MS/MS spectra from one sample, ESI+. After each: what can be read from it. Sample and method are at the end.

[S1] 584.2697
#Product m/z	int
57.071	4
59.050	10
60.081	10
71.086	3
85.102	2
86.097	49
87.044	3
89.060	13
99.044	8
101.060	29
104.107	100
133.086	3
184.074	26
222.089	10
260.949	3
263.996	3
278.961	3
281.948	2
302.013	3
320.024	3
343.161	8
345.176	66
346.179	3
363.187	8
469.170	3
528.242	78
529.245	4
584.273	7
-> Best ion formula, uncertain: C28H42NO12+. This spectrum alone may not be enough to confirm it. RT = 1551 s

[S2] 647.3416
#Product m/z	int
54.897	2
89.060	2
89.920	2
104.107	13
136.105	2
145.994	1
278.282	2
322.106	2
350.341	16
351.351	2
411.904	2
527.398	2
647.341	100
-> Small ions: 104.107 C5H14NO+, 89.060 C4H9O2+. Possible markers: 104.107 (choline). No confident formula. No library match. RT = 1492 s

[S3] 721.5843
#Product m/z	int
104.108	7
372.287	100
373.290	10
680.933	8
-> Small ions: 104.108 C5H14NO+. Tentative formulas, best first: C39H82N2O7P+ 0.12. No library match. RT = 1566 s

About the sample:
Source: Bathymodiolus gladius
Mass spectrometer: Q Exactive
Preparation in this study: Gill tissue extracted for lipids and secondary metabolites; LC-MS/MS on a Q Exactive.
Material: gill tissue
Data set: Bathymodiolus comp
Repository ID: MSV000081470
